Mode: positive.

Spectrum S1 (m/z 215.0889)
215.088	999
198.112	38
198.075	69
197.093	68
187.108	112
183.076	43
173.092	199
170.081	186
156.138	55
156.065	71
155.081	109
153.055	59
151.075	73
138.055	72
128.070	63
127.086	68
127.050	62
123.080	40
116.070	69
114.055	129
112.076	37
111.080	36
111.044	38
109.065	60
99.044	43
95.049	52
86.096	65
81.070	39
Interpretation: Fragments with one fitting formula: 173.092 C7H13N2O3+, 170.081 C8H12NO3+, 156.065 C7H10NO3+, 155.081 C7H11N2O2+, 138.055 C7H8NO2+, 112.076 C6H10NO+. Observed at 1.2 min.

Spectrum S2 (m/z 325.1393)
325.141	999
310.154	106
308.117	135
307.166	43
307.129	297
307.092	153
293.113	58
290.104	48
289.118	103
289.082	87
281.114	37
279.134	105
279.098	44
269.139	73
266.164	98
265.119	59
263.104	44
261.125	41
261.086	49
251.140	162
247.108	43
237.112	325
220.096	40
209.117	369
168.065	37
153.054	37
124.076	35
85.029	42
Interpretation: Likely formula C15H20N2O6 ([M+H]+, ion C15H21N2O6+). A better scan would help confirm this. Observed at 1.3 min.
Fragment ions: 85.029 = C4H5O2+ | 124.076 = C7H10NO+ | 153.054 = C8H9O3+ | 168.065 = C8H10NO3+ | 209.117 = C12H17O3+ | 220.096 = C12H14NO3+ | 237.112 = C13H17O4+ (C2H4N2O2 lost) | 247.108 = C13H15N2O3+ (C2H6O3 lost) | 251.140 = C13H19N2O3+ (C2H2O3 lost) | 263.104 = C13H15N2O4+ (C2H6O2 lost) | 265.119 = C13H17N2O4+ (C2H4O2 lost) | 269.139 = C14H21O5+ (CN2O lost) | 279.098 = C13H15N2O5+ (C2H6O lost) | 279.134 = C14H19N2O4+ (CH2O2 lost) | 281.114 = C13H17N2O5+ (C2H4O lost) | 289.118 = C15H17N2O4+ (2 H2O lost) | 293.113 = C14H17N2O5+ (CH4O lost) | 307.129 = C15H19N2O5+ (H2O lost) | 325.141 = C15H21N2O6+ precursor

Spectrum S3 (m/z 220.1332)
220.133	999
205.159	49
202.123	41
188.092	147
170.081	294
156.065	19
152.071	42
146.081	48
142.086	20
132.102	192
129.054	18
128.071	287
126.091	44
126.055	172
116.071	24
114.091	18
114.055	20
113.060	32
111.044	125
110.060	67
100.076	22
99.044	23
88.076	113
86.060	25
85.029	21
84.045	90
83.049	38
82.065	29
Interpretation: Likely formula C13H17NO2 ([M+H]+, ion C13H18NO2+). Observed at 1.3 min.
Fragment ions: 82.065 = C5H8N+ | 83.049 = C5H7O+ | 84.045 = C4H6NO+ | 85.029 = C4H5O2+ | 86.060 = C4H8NO+ | 88.076 = C4H10NO+ | 99.044 = C5H7O2+ | 100.076 = C5H10NO+ | 110.060 = C6H8NO+ | 111.044 = C6H7O2+ | 113.060 = C6H9O2+ | 114.055 = C5H8NO2+ | 114.091 = C6H12NO+ | 116.071 = C5H10NO2+ | 126.055 = C6H8NO2+ (C7H10 lost) | 126.091 = C7H12NO+ (C6H6O lost) | 128.071 = C6H10NO2+ (C7H8 lost) | 132.102 = C6H14NO2+ (C7H4 lost) | 142.086 = C7H12NO2+ (C6H6 lost) | 152.071 = C8H10NO2+ (C5H8 lost) | 202.123 = C13H16NO+ (H2O lost) | 220.133 = C13H18NO2+ precursor

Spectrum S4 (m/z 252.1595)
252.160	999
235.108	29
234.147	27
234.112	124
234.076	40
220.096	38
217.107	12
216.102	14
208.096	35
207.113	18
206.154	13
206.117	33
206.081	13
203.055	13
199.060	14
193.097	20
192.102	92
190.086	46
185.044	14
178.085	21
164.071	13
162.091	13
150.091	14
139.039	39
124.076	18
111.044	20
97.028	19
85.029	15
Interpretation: Ion formula probably C14H22NO3+. Observed at 1.4 min.

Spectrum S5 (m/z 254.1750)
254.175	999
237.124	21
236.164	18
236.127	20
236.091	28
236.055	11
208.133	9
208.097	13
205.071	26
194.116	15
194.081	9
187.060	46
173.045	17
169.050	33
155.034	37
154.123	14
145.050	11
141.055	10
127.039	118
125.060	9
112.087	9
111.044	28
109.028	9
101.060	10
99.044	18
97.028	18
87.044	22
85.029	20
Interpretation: Ion formula probably C14H24NO3+. Observed at 1.4 min.
Fragment ions: 85.029 = C4H5O2+ | 87.044 = C4H7O2+ | 97.028 = C5H5O2+ | 99.044 = C5H7O2+ | 101.060 = C5H9O2+ | 109.028 = C6H5O2+ | 111.044 = C6H7O2+ | 125.060 = C7H9O2+ | 127.039 = C6H7O3+ | 141.055 = C7H9O3+ | 154.123 = C9H16NO+ | 208.133 = C12H18NO2+ (C2H6O lost) | 236.164 = C14H22NO2+ (H2O lost) | 254.175 = C14H24NO3+ precursor

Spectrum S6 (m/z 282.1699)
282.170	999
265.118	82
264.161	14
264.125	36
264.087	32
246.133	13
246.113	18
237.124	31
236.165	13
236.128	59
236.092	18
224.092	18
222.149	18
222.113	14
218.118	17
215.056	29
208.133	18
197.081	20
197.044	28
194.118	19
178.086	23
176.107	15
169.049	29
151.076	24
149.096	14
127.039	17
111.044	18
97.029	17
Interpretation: Likely formula C15H23NO4 ([M+H]+, ion C15H24NO4+). Observed at 1.4 min.
Fragment ions: 97.029 = C5H5O2+ | 111.044 = C6H7O2+ | 127.039 = C6H7O3+ | 149.096 = C10H13O+ | 151.076 = C9H11O2+ | 169.049 = C8H9O4+ | 176.107 = C11H14NO+ | 178.086 = C10H12NO2+ | 194.118 = C11H16NO2+ (C4H8O2 lost) | 197.081 = C10H13O4+ (C5H11N lost) | 208.133 = C12H18NO2+ (C3H6O2 lost) | 218.118 = C13H16NO2+ (C2H8O2 lost) | 222.113 = C12H16NO3+ (C3H8O lost) | 222.149 = C13H20NO2+ (C2H4O2 lost) | 224.092 = C11H14NO4+ (C4H10 lost) | 236.128 = C13H18NO3+ (C2H6O lost) | 236.165 = C14H22NO2+ (CH2O2 lost) | 282.170 = C15H24NO4+ precursor

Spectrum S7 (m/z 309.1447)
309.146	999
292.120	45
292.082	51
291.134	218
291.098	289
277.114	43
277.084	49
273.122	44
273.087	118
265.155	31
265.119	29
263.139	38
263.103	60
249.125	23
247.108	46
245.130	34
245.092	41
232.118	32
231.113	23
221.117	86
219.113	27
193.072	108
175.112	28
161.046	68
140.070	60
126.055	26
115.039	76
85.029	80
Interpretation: Ion formula probably C15H21N2O5+. Observed at 1.4 min.

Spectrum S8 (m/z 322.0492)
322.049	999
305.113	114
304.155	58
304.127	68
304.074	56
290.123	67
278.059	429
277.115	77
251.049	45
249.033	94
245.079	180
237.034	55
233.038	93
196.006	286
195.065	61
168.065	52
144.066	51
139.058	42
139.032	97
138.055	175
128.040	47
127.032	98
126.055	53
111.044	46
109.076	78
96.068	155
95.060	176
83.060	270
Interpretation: Precursor loses CO2 to 278.059. Candidate ion formulas, none certain: C13H12N3O5S+ (67% of fragment height). The first would be C13H11N3O5S as [M+H]+. Under C13H12N3O5S+: assigned ions: 278.059 C12H12N3O3S+, 251.049 C11H11N2O3S+, 249.033 C11H9N2O3S+, 233.038 C11H9N2O2S+, 196.006 C8H6NO3S+, 195.065 C10H11O4+, 139.032 C6H7N2S+, 138.055 C7H8NO2+, 127.032 C5H7N2S+, 126.055 C6H8NO2+, 111.044 C6H7O2+, 95.060 C5H7N2+, 83.060 C4H7N2+. Observed at 1.5 min.

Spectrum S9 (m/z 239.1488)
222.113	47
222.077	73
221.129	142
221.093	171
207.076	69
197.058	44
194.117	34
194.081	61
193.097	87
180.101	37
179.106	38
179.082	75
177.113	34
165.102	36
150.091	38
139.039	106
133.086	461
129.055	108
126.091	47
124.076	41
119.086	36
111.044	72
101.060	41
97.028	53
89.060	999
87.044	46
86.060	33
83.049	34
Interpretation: Fragments with one fitting formula: 133.086 C6H13O3+, 89.060 C4H9O2+. Possible markers: 133.086 (polyethylene glycol unit), 89.060 (polyethylene glycol unit). Candidate ion formulas, none certain: C10H23O6+ (45% of fragment height). Observed at 1.5 min.

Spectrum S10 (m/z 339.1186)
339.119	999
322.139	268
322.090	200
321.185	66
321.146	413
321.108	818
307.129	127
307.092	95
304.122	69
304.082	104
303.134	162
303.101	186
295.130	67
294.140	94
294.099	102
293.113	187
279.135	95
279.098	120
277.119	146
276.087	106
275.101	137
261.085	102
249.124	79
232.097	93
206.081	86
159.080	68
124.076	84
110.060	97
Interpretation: Likely formula C15H18N2O7 ([M+H]+, ion C15H19N2O7+). Observed at 1.5 min.
Fragment ions: 110.060 = C6H8NO+ | 124.076 = C7H10NO+ | 159.080 = C11H11O+ | 206.081 = C11H12NO3+ | 232.097 = C13H14NO3+ | 249.124 = C13H17N2O3+ (C2H2O4 lost) | 261.085 = C10H15NO7+• | 276.087 = C14H14NO5+ (CH5NO2 lost) | 277.119 = C14H17N2O4+ (CH2O3 lost) | 279.098 = C13H15N2O5+ (C2H4O2 lost) | 293.113 = C14H17N2O5+ (CH2O2 lost) | 295.130 = C14H19N2O5+ (CO2 lost) | 304.082 = C15H14NO6+ (H2O + NH3 lost) | 307.092 = C14H15N2O6+ (CH4O lost) | 321.108 = C15H17N2O6+ (H2O lost) | 339.119 = C15H19N2O7+ precursor

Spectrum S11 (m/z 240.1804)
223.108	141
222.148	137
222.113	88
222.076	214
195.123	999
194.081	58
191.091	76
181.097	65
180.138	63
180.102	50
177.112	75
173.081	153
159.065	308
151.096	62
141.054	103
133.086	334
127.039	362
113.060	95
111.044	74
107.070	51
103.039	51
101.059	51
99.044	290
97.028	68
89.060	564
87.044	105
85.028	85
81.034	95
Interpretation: Likely formula C10H22O5 ([M+NH4]+, ion C10H26NO5+). A better scan would help confirm this. Observed at 1.6 min.
Fragment ions: 81.034 = C5H5O+ | 85.028 = C4H5O2+ | 87.044 = C4H7O2+ | 89.060 = C4H9O2+ | 97.028 = C5H5O2+ | 99.044 = C5H7O2+ | 101.059 = C5H9O2+ | 103.039 = C4H7O3+ | 107.070 = C4H11O3+ | 111.044 = C6H7O2+ | 113.060 = C6H9O2+ | 151.096 = C6H15O4+ (C4H11NO lost) | 177.112 = C8H17O4+ (C2H9NO lost) | 195.123 = C8H19O5+ (C2H7N lost)

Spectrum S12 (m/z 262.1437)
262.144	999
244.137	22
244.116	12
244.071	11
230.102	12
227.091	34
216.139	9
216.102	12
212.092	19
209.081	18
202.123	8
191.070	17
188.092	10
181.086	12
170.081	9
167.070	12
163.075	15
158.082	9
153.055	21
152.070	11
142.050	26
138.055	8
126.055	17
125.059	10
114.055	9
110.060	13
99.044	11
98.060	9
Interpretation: Composition C15H20NO3+; not identified further. A better scan would help confirm this. Observed at 1.6 min.
Fragment ions: 98.060 = C5H8NO+ | 99.044 = C5H7O2+ | 110.060 = C6H8NO+ | 114.055 = C5H8NO2+ | 125.059 = C7H9O2+ | 126.055 = C6H8NO2+ | 138.055 = C7H8NO2+ | 142.050 = C6H8NO3+ | 152.070 = C8H10NO2+ | 153.055 = C8H9O3+ | 158.082 = C7H12NO3+ | 163.075 = C10H11O2+ (C5H9NO lost) | 167.070 = C9H11O3+ (C6H9N lost) | 170.081 = C8H12NO3+ (C7H8 lost) | 181.086 = C10H13O3+ (C5H7N lost) | 191.070 = C11H11O3+ (C4H9N lost) | 202.123 = C13H16NO+ (C2H4O2 lost) | 216.102 = C13H14NO2+ (C2H6O lost) | 216.139 = C14H18NO+ (CH2O2 lost) | 262.144 = C15H20NO3+ precursor
Chance of each structure: Ximoprofen, CC(C(=O)O)c1ccc(C2CCCC(=NO)C2)cc1 as [M+H]+: 0.26 | CC12OC(=O)C(CCC(=O)O)N=C1CC1CC2C1(C)C as [M+H-H2O]+: 0.03 | none of these: 0.71

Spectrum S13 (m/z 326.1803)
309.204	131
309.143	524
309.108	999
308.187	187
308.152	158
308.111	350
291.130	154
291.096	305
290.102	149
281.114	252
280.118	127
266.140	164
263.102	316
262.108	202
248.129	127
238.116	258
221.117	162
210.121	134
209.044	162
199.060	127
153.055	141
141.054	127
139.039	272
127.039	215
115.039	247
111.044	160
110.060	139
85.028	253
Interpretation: Fragments with one fitting formula: 153.055 C8H9O3+, 139.039 C7H7O3+, 127.039 C6H7O3+, 115.039 C5H7O3+, 111.044 C6H7O2+, 110.060 C6H8NO+, 85.028 C4H5O2+. Observed at 1.7 min.

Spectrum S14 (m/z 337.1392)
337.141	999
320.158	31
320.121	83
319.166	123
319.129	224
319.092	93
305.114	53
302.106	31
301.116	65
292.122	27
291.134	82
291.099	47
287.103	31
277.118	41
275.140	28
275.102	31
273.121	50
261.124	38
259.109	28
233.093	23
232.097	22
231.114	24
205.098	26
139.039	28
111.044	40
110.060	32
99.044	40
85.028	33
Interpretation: Likely formula C16H20N2O6 ([M+H]+, ion C16H21N2O6+). Observed at 1.7 min.
Fragment ions: 85.028 = C4H5O2+ | 99.044 = C5H7O2+ | 110.060 = C6H8NO+ | 111.044 = C6H7O2+ | 139.039 = C7H7O3+ | 205.098 = C11H13N2O2+ | 231.114 = C13H15N2O2+ | 232.097 = C13H14NO3+ | 261.124 = C14H17N2O3+ (C2H4O3 lost) | 273.121 = C12H19NO6+• | 275.102 = C14H15N2O4+ (C2H6O2 lost) | 275.140 = C15H19N2O3+ (CH2O3 lost) | 277.118 = C14H17N2O4+ (C2H4O2 lost) | 287.103 = C15H15N2O4+ (CH6O2 lost) | 291.099 = C14H15N2O5+ (C2H6O lost) | 291.134 = C15H19N2O4+ (CH2O2 lost) | 305.114 = C15H17N2O5+ (CH4O lost) | 319.129 = C16H19N2O5+ (H2O lost) | 337.141 = C16H21N2O6+ precursor

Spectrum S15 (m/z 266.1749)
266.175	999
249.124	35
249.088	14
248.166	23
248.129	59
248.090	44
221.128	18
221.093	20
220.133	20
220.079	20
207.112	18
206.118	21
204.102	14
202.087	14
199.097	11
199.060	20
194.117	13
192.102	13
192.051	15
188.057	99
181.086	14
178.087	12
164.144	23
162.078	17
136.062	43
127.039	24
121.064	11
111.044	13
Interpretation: Composition C15H24NO3+; not identified further. A better scan would help confirm this. Observed at 1.8 min.

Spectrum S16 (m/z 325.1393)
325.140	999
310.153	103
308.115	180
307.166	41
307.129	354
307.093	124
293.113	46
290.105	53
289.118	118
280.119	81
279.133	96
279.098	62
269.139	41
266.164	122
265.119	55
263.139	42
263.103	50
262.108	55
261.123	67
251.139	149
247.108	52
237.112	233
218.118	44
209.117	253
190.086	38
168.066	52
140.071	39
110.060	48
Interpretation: Likely formula C15H20N2O6 ([M+H]+, ion C15H21N2O6+). A better scan would help confirm this. Observed at 1.8 min.
Fragment ions: 110.060 = C6H8NO+ | 140.071 = C7H10NO2+ | 168.066 = C8H10NO3+ | 190.086 = C11H12NO2+ | 209.117 = C12H17O3+ | 218.118 = C13H16NO2+ | 237.112 = C13H17O4+ (C2H4N2O2 lost) | 247.108 = C13H15N2O3+ (C2H6O3 lost) | 251.139 = C13H19N2O3+ (C2H2O3 lost) | 261.123 = C14H17N2O3+ (CH2O2 + H2O lost) | 262.108 = C14H16NO4+ (CH5NO2 lost) | 263.103 = C13H15N2O4+ (C2H6O2 lost) | 263.139 = C14H19N2O3+ (CH2O3 lost) | 265.119 = C13H17N2O4+ (C2H4O2 lost) | 269.139 = C14H21O5+ (CN2O lost) | 279.098 = C13H15N2O5+ (C2H6O lost) | 279.133 = C14H19N2O4+ (CH2O2 lost) | 280.119 = C14H18NO5+ (CH3NO lost) | 289.118 = C15H17N2O4+ (2 H2O lost) | 293.113 = C14H17N2O5+ (CH4O lost) | 307.129 = C15H19N2O5+ (H2O lost) | 325.140 = C15H21N2O6+ precursor

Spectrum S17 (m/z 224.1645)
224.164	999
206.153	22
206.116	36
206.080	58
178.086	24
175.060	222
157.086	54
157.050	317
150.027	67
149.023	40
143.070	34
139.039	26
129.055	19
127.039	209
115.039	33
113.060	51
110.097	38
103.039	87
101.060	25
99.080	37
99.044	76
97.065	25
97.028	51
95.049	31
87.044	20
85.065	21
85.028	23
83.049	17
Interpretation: Ion formula probably C13H22NO2+. This spectrum alone may not be enough to confirm it. Observed at 1.8 min.

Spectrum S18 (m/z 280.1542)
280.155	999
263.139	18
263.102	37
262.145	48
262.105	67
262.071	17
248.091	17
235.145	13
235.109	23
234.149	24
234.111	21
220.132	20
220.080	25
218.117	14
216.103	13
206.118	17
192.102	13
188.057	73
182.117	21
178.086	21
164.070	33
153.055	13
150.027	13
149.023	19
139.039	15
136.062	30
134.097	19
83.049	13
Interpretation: Ion formula probably C15H22NO4+. Observed at 1.8 min.

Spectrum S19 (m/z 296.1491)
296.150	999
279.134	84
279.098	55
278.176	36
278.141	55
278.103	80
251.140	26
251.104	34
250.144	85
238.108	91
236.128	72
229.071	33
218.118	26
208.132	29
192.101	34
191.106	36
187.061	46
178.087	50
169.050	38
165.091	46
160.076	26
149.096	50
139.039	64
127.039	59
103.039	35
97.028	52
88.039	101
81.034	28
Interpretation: Likely formula C15H21NO5 ([M+H]+, ion C15H22NO5+). Observed at 1.8 min.
Fragment ions: 81.034 = C5H5O+ | 88.039 = C3H6NO2+ | 97.028 = C5H5O2+ | 103.039 = C4H7O3+ | 127.039 = C6H7O3+ | 139.039 = C7H7O3+ | 149.096 = C10H13O+ | 160.076 = C10H10NO+ | 165.091 = C10H13O2+ | 169.050 = C8H9O4+ | 178.087 = C10H12NO2+ | 187.061 = C8H11O5+ | 192.101 = C11H14NO2+ | 208.132 = C12H18NO2+ (C3H4O3 lost) | 218.118 = C13H16NO2+ (C2H6O3 lost) | 236.128 = C13H18NO3+ (C2H4O2 lost) | 238.108 = C12H16NO4+ (C3H6O lost) | 250.144 = C14H20NO3+ (CH2O2 lost) | 296.150 = C15H22NO5+ precursor

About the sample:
Source given for the study: Ocean Environmental Samples
Mass spectrometer: Q Exactive
Study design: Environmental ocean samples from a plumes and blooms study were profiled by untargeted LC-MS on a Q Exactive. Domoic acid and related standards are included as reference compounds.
Sample metadata: method: Q Exactive LC-MS
Study: 220420 PlumesBlooms EnvMetabOrbi
